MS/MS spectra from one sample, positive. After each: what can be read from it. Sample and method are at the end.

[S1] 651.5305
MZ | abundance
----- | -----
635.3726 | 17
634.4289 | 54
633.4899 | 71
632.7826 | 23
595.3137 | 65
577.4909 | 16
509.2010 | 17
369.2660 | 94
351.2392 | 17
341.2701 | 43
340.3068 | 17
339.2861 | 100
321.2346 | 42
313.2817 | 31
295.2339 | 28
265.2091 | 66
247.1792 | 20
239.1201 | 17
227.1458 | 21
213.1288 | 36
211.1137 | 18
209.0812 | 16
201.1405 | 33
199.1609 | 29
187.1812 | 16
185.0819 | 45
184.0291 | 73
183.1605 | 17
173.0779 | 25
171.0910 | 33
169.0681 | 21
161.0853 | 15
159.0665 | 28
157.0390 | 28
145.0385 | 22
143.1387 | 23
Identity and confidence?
The ion is C43H71O4+. A better scan would help confirm this. Some main peaks are unassigned, so the spectrum may be mixed. Eluted at 24.8 min.

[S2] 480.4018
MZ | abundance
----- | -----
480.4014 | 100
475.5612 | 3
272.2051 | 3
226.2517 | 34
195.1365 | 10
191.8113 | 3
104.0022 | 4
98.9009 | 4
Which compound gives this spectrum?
Ion formula probably C29H54NO4+. (p = 0.74). Eluted at 24.8 min.
Peak assignments: 480.4014 = precursor; 226.2517 = C15H32N+; 195.1365 = C12H19O2+

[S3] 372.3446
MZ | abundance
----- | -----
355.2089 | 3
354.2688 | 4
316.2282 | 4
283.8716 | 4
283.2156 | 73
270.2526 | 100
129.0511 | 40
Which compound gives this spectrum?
Ion formula probably C22H46NO3+. A better scan would help confirm this. Some main peaks are unassigned, so the spectrum may be mixed. Eluted at 24.6 min.

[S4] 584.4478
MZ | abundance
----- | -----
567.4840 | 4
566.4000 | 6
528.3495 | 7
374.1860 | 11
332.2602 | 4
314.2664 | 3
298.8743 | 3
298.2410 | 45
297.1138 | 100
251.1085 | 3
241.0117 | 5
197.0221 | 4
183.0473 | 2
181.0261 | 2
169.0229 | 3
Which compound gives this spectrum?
Ion formula probably C33H62NO7+. A better scan would help confirm this. Eluted at 25.3 min.

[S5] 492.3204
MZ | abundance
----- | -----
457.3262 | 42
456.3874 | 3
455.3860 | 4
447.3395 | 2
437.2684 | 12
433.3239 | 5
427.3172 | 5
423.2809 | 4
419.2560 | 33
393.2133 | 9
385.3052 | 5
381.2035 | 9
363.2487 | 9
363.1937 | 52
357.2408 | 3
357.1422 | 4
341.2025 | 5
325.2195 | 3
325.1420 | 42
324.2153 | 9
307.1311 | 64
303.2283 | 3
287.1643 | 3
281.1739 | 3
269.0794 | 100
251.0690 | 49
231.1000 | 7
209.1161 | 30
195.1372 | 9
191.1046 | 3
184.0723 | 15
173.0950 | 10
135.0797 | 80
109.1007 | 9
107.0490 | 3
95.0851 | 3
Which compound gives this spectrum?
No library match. No formula scored well. Small ions: 135.0797 C9H11O+, 109.1007 C8H13+. Eluted at 20.9 min.

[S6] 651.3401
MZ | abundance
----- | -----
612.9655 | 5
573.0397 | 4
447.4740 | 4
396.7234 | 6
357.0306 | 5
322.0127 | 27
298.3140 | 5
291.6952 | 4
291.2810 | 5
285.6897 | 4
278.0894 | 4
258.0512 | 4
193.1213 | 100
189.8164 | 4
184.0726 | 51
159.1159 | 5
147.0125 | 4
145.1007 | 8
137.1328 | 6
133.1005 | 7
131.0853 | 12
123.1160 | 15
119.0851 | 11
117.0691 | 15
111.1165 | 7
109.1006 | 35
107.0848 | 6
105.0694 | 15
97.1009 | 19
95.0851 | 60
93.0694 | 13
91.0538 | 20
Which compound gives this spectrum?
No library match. No formula scored well. Small ions: 145.1007 C11H13+, 133.1005 C10H13+, 131.0853 C10H11+, 123.1160 C9H15+, 119.0851 C9H11+, 117.0691 C9H9+, 111.1165 C8H15+, 109.1006 C8H13+, 107.0848 C8H11+, 105.0694 C8H9+, 97.1009 C7H13+, 95.0851 C7H11+, 93.0694 C7H9+, 91.0538 C7H7+. Commonly read as 91.0538 (benzyl or tropylium), though other structures fit. Eluted at 36.1 min.

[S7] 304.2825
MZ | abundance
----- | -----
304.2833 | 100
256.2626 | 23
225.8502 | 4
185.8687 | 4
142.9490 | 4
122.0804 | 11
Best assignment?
Ion formula probably C17H38NO3+. (p = 0.77). Eluted at 22.6 min.
Peak assignments: 304.2833 = precursor; 256.2626 = C16H34NO+ loss of CH4O2; 122.0804 = C4H12NO3+ loss of C13H26

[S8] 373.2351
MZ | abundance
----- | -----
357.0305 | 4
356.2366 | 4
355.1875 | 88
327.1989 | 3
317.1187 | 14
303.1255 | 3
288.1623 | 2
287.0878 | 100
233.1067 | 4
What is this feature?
The ion is C23H33O4+. A better scan would help confirm this. Some main peaks are unassigned, so the spectrum may be mixed. Eluted at 21.9 min.

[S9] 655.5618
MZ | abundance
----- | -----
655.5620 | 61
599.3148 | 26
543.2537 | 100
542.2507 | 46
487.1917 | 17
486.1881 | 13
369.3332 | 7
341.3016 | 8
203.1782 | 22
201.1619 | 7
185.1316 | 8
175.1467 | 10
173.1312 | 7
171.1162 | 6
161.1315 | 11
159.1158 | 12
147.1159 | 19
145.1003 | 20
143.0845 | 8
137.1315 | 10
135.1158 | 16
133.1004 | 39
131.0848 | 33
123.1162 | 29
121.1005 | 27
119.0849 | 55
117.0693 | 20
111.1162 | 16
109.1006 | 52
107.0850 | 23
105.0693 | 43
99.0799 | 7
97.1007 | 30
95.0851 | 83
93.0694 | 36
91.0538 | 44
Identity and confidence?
The ion is C43H75O4+. Likely class: Glycerolipids. (p = 0.97). Eluted at 30.2 min.
Peak assignments: 655.5620 = precursor; 369.3332 = C23H45O3+; 203.1782 = C15H23+; 201.1619 = C15H21+; 185.1316 = C14H17+; 175.1467 = C13H19+; 173.1312 = C13H17+; 171.1162 = C13H15+; 161.1315 = C12H17+; 159.1158 = C12H15+; 147.1159 = C11H15+; 145.1003 = C11H13+; 143.0845 = C11H11+; 137.1315 = C10H17+; 135.1158 = C10H15+; 133.1004 = C10H13+; 131.0848 = C10H11+; 123.1162 = C9H15+; 121.1005 = C9H13+; 119.0849 = C9H11+; 117.0693 = C9H9+; 111.1162 = C8H15+; 109.1006 = C8H13+; 107.0850 = C8H11+; 105.0693 = C8H9+; 99.0799 = C6H11O+; 97.1007 = C7H13+; 95.0851 = C7H11+; 93.0694 = C7H9+; 91.0538 = C7H7+

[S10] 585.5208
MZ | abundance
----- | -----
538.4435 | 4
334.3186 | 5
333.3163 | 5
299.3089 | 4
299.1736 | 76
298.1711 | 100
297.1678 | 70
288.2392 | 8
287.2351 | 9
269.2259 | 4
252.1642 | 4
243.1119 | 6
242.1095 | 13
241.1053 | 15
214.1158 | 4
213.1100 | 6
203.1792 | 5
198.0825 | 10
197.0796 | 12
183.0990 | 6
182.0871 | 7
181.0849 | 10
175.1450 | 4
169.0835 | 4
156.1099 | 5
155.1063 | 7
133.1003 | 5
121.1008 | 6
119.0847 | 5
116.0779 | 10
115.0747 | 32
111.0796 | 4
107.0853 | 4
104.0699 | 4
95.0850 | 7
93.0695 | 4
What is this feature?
Ion formula probably C39H69O3+. Another ion of the same compound would help confirm this. Some main peaks are unassigned, so the spectrum may be mixed. Eluted at 25.7 min.

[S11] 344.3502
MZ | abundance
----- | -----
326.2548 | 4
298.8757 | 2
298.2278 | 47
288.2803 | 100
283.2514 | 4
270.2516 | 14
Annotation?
Ion formula probably C21H46NO2+. A better scan would help confirm this. Some main peaks are unassigned, so the spectrum may be mixed. Eluted at 23.9 min.

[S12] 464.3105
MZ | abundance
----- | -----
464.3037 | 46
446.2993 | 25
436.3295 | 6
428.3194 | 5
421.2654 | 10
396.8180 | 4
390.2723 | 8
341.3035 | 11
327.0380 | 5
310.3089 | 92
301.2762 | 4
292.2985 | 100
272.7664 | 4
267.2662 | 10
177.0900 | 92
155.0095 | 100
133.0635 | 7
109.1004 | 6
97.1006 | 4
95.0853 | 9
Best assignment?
C23H47NO6P+; most likely C23H46NO6P as [M+H]+. No structure assigned. Likely class: Glycerophospholipids. (p = 0.73). Eluted at 22.0 min.
Peak assignments: 446.2993 = C23H45NO5P+ loss of H2O; 341.3035 = C21H41O3+ loss of C2H6NO3P; 310.3089 = C20H40NO+ loss of C3H7O5P; 292.2985 = C20H38N+ loss of C3H9O6P; 267.2662 = C18H35O+ loss of C5H12NO5P; 177.0900 = C11H13O2+; 155.0095 = C3H8O5P+; 133.0635 = C9H9O+; 109.1004 = C8H13+; 97.1006 = C7H13+; 95.0853 = C7H11+

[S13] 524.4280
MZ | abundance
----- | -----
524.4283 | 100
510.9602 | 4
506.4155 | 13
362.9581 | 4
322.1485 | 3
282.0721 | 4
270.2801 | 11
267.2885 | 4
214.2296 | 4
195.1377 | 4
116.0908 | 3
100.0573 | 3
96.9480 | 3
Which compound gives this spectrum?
Ion formula probably C31H58NO5+. Eluted at 25.2 min.

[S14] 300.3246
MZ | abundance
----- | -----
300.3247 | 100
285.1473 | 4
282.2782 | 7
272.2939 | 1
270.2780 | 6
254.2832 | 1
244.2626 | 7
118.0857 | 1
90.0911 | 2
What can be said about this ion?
Ion formula probably C19H42NO+. A better scan would help confirm this. (p = 0.89). Eluted at 22.2 min.
Peak assignments: 300.3247 = precursor; 272.2939 = C17H38NO+ loss of C2H4; 270.2780 = C17H36NO+ loss of C2H6; 254.2832 = C17H36N+ loss of C2H6O; 244.2626 = C15H34NO+ loss of C4H8; 90.0911 = C4H12NO+

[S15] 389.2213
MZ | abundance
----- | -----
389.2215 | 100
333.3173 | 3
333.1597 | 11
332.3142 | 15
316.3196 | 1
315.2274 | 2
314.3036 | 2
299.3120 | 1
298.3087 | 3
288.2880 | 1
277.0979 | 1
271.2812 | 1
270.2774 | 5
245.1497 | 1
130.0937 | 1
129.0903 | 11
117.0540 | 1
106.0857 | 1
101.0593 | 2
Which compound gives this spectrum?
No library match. No formula scored well. Losses from the precursor: C4H8 to 333.1597. Small ions: 117.0540 C5H9O3+, 101.0593 C5H9O2+. Eluted at 21.2 min.

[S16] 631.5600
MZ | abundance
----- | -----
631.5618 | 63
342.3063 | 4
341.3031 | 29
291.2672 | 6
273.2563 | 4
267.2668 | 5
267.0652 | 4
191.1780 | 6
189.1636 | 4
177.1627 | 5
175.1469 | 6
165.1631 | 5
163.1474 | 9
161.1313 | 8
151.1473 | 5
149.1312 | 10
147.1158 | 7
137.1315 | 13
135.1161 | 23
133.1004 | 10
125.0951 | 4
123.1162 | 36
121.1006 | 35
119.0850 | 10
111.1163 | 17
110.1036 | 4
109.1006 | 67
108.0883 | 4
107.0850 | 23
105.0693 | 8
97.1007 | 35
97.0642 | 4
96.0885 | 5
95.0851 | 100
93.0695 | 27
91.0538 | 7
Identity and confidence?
C41H75O4+; most likely C41H76O5 as [M+H-H2O]+. No structure assigned. Likely class: Glycerolipids. (p = 0.89). Eluted at 30.6 min.
Peak assignments: 631.5618 = precursor; 341.3031 = C21H41O3+; 291.2672 = C20H35O+; 273.2563 = C20H33+; 267.2668 = C18H35O+; 191.1780 = C14H23+; 189.1636 = C14H21+; 177.1627 = C13H21+; 175.1469 = C13H19+; 165.1631 = C12H21+; 163.1474 = C12H19+; 161.1313 = C12H17+; 151.1473 = C11H19+; 149.1312 = C11H17+; 147.1158 = C11H15+; 137.1315 = C10H17+; 135.1161 = C10H15+; 133.1004 = C10H13+; 123.1162 = C9H15+; 121.1006 = C9H13+; 119.0850 = C9H11+; 111.1163 = C8H15+; 109.1006 = C8H13+; 107.0850 = C8H11+; 105.0693 = C8H9+; 97.1007 = C7H13+; 97.0642 = C6H9O+; 95.0851 = C7H11+; 93.0695 = C7H9+; 91.0538 = C7H7+

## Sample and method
Organism: Homo sapiens
Acquired on: LTQ Orbitrap Velos
Preparation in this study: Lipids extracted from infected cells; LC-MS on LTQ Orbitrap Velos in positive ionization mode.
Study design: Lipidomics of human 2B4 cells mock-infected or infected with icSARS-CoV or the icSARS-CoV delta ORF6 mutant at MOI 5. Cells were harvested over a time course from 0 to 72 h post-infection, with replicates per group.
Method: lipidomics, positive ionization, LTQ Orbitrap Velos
Material: cells
Strain: 2B4
Time: 0 h post-infection
Dose: MOI 5
Treatment: icSARS-CoV delta ORF6 mutant infection
Project: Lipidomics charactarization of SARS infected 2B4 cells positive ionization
Keywords: proteomics
MassIVE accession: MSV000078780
